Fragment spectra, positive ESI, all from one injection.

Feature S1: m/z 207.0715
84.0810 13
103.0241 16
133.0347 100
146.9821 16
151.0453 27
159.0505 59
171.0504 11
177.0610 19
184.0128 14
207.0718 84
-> Precursor loses CH2O to 177.0610, 2 H2O to 171.0504. No formula scored well. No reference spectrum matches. Retention 0.3 min.

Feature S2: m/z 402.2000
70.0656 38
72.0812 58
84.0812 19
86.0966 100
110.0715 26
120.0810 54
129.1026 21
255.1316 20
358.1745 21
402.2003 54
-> Small ions: 129.1026 C6H13N2O+, 120.0810 C8H10N+, 110.0715 C5H8N3+, 86.0966 C5H12N+, 84.0812 C5H10N+, 72.0812 C4H10N+, 70.0656 C4H8N+. No formula scored well. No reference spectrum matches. Retention 2.9 min.

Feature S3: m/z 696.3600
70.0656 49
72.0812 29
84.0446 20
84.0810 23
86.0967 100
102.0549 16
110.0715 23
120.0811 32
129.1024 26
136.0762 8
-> Small ions: 136.0762 C8H10NO+, 129.1024 C6H13N2O+, 120.0811 C8H10N+, 110.0715 C5H8N3+, 102.0549 C4H8NO2+, 86.0967 C5H12N+, 84.0810 C5H10N+, 84.0446 C4H6NO+, 72.0812 C4H10N+, 70.0656 C4H8N+. No formula scored well. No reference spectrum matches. Retention 3.5 min.

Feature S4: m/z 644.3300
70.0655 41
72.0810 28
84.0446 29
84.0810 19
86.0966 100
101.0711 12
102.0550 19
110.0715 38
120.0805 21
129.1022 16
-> Small ions: 129.1022 C6H13N2O+, 120.0805 C8H10N+, 110.0715 C5H8N3+, 102.0550 C4H8NO2+, 101.0711 C4H9N2O+, 86.0966 C5H12N+, 84.0810 C5H10N+, 84.0446 C4H6NO+, 72.0810 C4H10N+, 70.0655 C4H8N+. No formula scored well. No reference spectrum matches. Retention 3.5 min.

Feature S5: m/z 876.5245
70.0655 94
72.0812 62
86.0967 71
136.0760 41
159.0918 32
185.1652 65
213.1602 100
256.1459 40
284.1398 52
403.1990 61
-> Small ions: 159.0918 C10H11N2+, 136.0760 C8H10NO+, 86.0967 C5H12N+, 72.0812 C4H10N+, 70.0655 C4H8N+. No formula scored well. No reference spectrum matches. Retention 3.5 min.

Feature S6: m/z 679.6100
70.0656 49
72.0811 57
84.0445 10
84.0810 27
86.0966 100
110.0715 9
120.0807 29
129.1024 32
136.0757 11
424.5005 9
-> Small ions: 136.0757 C8H10NO+, 129.1024 C6H13N2O+, 120.0807 C8H10N+, 110.0715 C5H8N3+, 86.0966 C5H12N+, 84.0810 C5H10N+, 84.0445 C4H6NO+, 72.0811 C4H10N+, 70.0656 C4H8N+. Formula candidates: C40H79N4O4+, score 0.25. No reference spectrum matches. Retention 4.3 min.

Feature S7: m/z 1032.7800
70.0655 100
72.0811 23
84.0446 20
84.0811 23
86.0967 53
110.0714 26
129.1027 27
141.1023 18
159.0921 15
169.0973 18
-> Small ions: 169.0973 C8H13N2O2+, 159.0921 C10H11N2+, 141.1023 C7H13N2O+, 129.1027 C6H13N2O+, 110.0714 C5H8N3+, 86.0967 C5H12N+, 84.0811 C5H10N+, 84.0446 C4H6NO+, 72.0811 C4H10N+, 70.0655 C4H8N+. No formula scored well. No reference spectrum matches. Retention 4.6 min.

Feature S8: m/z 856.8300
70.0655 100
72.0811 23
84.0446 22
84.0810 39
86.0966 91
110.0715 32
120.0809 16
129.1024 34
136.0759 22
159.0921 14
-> Small ions: 159.0921 C10H11N2+, 136.0759 C8H10NO+, 129.1024 C6H13N2O+, 120.0809 C8H10N+, 110.0715 C5H8N3+, 86.0966 C5H12N+, 84.0810 C5H10N+, 84.0446 C4H6NO+, 72.0811 C4H10N+, 70.0655 C4H8N+. No formula scored well. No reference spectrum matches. Retention 4.7 min.

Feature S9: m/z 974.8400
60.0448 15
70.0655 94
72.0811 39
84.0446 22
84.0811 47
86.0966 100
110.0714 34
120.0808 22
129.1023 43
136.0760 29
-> Small ions: 136.0760 C8H10NO+, 129.1023 C6H13N2O+, 120.0808 C8H10N+, 110.0714 C5H8N3+, 86.0966 C5H12N+, 84.0811 C5H10N+, 84.0446 C4H6NO+, 72.0811 C4H10N+, 70.0655 C4H8N+, 60.0448 C2H6NO+. No formula scored well. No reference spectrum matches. Retention 4.8 min.

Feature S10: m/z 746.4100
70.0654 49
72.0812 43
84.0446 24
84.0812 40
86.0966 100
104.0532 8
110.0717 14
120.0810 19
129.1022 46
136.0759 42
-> Small ions: 136.0759 C8H10NO+, 129.1022 C6H13N2O+, 120.0810 C8H10N+, 110.0717 C5H8N3+, 86.0966 C5H12N+, 84.0812 C5H10N+, 84.0446 C4H6NO+, 72.0812 C4H10N+, 70.0654 C4H8N+. No formula scored well. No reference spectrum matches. Retention 4.9 min.

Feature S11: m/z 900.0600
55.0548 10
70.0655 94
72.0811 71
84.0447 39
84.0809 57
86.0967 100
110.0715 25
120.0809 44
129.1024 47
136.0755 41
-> Small ions: 129.1024 C6H13N2O+, 120.0809 C8H10N+, 110.0715 C5H8N3+, 86.0967 C5H12N+, 84.0809 C5H10N+, 84.0447 C4H6NO+, 72.0811 C4H10N+, 70.0655 C4H8N+, 55.0548 C4H7+. No formula scored well. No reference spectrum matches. Retention 4.9 min.

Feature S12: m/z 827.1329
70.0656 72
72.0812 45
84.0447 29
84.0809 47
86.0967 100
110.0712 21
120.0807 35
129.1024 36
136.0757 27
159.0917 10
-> Small ions: 159.0917 C10H11N2+, 136.0757 C8H10NO+, 129.1024 C6H13N2O+, 120.0807 C8H10N+, 110.0712 C5H8N3+, 86.0967 C5H12N+, 84.0809 C5H10N+, 84.0447 C4H6NO+, 72.0812 C4H10N+, 70.0656 C4H8N+. No formula scored well. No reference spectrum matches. Retention 5.0 min.

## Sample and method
Species: Mus musculus
MS platform: Q Exactive
Method: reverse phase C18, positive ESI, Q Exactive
Extract: methanol-water (1:1)
Material: colon
Title: ABX 3D Mouse Plates 1-16
